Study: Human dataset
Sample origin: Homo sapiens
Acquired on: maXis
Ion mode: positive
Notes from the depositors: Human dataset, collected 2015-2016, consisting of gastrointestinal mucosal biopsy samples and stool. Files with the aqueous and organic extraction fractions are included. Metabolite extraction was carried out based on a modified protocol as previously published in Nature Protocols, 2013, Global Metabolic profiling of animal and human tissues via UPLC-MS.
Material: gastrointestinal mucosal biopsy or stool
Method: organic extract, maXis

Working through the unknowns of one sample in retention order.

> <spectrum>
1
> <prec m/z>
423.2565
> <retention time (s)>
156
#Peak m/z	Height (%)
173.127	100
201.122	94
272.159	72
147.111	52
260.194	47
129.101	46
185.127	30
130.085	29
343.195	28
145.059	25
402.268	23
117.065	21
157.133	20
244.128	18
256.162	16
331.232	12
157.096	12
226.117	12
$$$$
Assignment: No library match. No confident formula. Small ions: 147.111 C6H15N2O2+, 145.059 C5H9N2O3+, 117.065 C4H9N2O2+.

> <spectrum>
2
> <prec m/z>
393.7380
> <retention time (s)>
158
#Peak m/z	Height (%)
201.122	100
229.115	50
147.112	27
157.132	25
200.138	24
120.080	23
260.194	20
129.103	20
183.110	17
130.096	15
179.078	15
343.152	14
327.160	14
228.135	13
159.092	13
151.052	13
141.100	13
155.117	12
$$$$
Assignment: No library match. No confident formula. Small ions: 130.096 C5H12N3O+, 120.080 C8H10N+. Commonly read as 120.080 (phenylalanine immonium), though other structures fit.

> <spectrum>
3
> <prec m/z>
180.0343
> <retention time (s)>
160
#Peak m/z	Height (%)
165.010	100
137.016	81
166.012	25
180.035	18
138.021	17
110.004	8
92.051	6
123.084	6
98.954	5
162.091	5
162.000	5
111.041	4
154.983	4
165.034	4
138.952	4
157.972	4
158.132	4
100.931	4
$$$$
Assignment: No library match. No confident formula.

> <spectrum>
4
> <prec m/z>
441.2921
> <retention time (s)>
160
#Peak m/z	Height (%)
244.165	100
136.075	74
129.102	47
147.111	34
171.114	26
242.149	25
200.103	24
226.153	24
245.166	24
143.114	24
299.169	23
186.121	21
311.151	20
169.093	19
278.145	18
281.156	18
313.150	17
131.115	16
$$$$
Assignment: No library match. No confident formula. Small ions: 147.111 C6H15N2O2+.

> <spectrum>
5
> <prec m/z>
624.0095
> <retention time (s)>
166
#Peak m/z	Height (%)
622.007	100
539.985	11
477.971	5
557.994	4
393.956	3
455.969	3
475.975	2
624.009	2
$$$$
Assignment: Reads as inorganic or metal-containing ion. Estimated probability 0.80.

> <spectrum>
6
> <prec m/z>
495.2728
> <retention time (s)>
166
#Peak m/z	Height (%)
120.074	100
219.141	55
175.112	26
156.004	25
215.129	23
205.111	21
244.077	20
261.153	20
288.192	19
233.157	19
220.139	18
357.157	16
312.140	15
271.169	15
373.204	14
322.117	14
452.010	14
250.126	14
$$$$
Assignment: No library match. No confident formula.

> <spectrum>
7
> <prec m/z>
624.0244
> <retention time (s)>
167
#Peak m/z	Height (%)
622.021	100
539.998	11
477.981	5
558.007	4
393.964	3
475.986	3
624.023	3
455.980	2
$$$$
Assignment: Reads as inorganic or metal-containing ion. A better scan would help confirm this. Estimated probability 0.72.

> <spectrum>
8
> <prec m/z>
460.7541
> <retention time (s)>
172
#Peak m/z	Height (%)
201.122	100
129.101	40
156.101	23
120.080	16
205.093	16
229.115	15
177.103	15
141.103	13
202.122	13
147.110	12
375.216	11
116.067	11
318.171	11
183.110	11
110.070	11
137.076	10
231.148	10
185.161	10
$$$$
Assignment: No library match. No confident formula. Small ions: 141.103 C7H13N2O+, 120.080 C8H10N+. Commonly read as 120.080 (phenylalanine immonium), though other structures fit.

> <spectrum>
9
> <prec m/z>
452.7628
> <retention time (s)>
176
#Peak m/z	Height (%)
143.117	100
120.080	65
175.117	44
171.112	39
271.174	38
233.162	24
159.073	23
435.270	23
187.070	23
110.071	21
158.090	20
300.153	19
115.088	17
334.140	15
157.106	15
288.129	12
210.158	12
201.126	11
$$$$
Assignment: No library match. No confident formula. Small ions: 120.080 C8H10N+. Commonly read as 120.080 (phenylalanine immonium), though other structures fit.

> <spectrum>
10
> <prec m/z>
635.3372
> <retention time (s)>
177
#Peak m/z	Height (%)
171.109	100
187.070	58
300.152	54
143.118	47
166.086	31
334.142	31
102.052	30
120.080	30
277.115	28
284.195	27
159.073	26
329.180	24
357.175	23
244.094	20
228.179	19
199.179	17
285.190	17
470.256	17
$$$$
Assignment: C30H47N6O9+; most likely C30H46N6O9 as [M+H]+. No structure assigned. Estimated probability 0.93.
Peak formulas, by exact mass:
- 470.256 C21H36N5O7+
- 357.175 C15H25N4O6+
- 334.142 C21H20NO3+
- 285.190 C13H25N4O3+
- 284.195 C14H26N3O3+
- 228.179 C10H22N5O+
- 199.179 C11H23N2O+
- 166.086 C9H12NO2+
- 143.118 C7H15N2O+
- 120.080 C8H10N+

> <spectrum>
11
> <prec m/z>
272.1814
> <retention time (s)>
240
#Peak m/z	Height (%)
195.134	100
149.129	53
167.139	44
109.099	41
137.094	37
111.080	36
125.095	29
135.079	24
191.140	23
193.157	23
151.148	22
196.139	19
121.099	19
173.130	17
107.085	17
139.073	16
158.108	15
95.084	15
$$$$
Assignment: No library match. No confident formula.

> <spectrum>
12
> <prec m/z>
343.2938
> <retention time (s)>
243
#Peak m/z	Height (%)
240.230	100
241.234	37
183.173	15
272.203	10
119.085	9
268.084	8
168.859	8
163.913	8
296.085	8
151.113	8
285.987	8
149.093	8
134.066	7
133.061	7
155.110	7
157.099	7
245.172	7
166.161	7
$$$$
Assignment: Ion formula probably C19H39N2O3+. Likely class: Carboxylic acids and derivatives. Estimated probability 0.89.
Peak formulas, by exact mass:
- 240.230 C15H30NO+
- 183.173 C12H23O+
- 133.061 C4H9N2O3+
- 119.085 C9H11+

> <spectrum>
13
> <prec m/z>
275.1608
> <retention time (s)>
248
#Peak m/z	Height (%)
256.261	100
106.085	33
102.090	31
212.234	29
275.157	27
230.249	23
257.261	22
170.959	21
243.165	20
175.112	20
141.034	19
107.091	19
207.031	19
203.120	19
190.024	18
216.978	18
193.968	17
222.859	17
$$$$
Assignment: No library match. No confident formula. Small ions: 106.085 C4H12NO2+.

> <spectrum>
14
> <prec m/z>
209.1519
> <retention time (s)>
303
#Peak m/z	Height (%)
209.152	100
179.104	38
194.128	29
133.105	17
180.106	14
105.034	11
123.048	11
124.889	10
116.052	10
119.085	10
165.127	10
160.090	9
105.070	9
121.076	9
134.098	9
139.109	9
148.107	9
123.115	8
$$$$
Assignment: Ion formula probably C13H21O2+.

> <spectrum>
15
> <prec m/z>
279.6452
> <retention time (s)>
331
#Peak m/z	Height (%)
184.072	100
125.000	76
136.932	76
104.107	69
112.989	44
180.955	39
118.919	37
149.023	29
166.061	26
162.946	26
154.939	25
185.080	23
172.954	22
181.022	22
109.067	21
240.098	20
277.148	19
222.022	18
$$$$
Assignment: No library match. No confident formula.

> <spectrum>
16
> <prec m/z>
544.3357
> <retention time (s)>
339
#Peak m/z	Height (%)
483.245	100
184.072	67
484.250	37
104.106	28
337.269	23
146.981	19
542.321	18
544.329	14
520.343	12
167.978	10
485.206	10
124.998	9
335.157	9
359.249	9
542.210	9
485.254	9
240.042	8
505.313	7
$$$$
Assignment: The ion is C28H51NO7P+. A better scan would help confirm this.

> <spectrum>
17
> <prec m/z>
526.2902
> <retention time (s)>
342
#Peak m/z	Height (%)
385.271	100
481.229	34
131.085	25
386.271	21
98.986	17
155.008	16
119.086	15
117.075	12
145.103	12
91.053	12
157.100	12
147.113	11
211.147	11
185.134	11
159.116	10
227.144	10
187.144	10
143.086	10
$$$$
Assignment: Ion formula probably C27H45NO7P+. Estimated probability 0.87.
Peak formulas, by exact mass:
- 481.229 C25H38O7P+ loss of C2H7N
- 385.271 C25H37O3+
- 211.147 C16H19+
- 159.116 C12H15+
- 157.100 C12H13+
- 143.086 C11H11+
- 131.085 C10H11+
- 91.053 C7H7+

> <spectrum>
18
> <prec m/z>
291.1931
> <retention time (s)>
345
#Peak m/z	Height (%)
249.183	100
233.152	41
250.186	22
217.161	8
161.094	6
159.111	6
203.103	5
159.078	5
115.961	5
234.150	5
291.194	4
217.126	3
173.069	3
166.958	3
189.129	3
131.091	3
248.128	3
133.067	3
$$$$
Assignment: Ion formula probably C18H27O3+. A better scan would help confirm this. Estimated probability 0.89.
Peak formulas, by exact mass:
- 291.194 C18H27O3+ precursor
- 249.183 C16H25O2+ loss of C2H2O
- 233.152 C15H21O2+ loss of C3H6O
- 161.094 C11H13O+

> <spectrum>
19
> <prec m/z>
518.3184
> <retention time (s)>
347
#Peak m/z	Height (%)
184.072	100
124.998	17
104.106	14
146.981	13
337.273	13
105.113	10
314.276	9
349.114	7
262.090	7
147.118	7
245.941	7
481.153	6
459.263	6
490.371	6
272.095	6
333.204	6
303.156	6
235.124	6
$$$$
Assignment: The ion is C24H50NNaO7P+. Likely class: Glycerophospholipids. A better scan would help confirm this. Estimated probability 0.97.
Peak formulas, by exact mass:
- 337.273 C21H37O3+
- 303.156 C11H28O7P+
- 146.981 C2H5NaO4P+
- 104.106 C5H14NO+

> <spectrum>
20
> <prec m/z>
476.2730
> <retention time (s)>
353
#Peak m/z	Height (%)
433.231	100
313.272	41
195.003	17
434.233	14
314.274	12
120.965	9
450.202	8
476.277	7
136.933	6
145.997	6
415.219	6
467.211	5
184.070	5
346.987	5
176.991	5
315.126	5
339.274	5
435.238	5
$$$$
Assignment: Likely the lipid LPE 16:0 (C21H44NO7P, [M+Na]+). Estimated probability 0.88.
Peak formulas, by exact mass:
- 476.277 C21H44NNaO7P+ precursor
- 433.231 C19H39NaO7P+ loss of C2H5N
- 415.219 C19H37NaO6P+ loss of C2H7NO
- 313.272 C19H37O3+
- 195.003 C3H9NaO6P+
- 176.991 C3H7NaO5P+
- 145.997 C2H6NNaO3P+

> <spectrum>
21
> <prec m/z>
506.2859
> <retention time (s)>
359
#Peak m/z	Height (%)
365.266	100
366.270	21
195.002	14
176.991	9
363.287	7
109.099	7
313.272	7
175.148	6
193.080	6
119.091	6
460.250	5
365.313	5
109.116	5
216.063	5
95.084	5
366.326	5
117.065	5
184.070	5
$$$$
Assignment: Ion formula probably C24H45NO8P+. A better scan would help confirm this. Estimated probability 0.74.
Peak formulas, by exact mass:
- 365.266 C22H37O4+
- 363.287 C23H39O3+
- 313.272 C19H37O3+
- 175.148 C13H19+

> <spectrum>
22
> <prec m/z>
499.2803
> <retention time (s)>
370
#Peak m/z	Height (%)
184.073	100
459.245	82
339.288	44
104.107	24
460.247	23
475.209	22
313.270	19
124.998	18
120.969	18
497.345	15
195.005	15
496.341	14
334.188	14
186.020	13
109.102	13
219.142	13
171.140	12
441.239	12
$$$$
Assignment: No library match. No confident formula. Small ions: 104.107 C5H14NO+. Commonly read as 104.107 (choline), though other structures fit.

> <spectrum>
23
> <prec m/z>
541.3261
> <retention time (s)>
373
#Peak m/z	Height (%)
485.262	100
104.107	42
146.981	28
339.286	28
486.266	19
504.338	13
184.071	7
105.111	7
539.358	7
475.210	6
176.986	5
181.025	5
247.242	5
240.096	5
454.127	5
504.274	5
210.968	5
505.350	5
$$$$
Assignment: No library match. No confident formula. Neutral losses: C4H8 to 485.262. Small ions: 104.107 C5H14NO+. Commonly read as 104.107 (choline), though other structures fit.

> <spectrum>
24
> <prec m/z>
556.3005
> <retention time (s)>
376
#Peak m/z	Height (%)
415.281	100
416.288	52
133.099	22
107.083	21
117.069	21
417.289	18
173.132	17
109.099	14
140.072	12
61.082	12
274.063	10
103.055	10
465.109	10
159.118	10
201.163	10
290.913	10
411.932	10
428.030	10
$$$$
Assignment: Ion formula probably C28H47NO8P+.

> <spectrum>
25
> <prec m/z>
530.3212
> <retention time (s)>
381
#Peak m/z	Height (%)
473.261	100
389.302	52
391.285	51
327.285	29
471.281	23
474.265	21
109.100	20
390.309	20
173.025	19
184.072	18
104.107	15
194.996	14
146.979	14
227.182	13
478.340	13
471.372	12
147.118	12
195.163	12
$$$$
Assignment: The ion is C27H49NO7P+. A better scan would help confirm this.
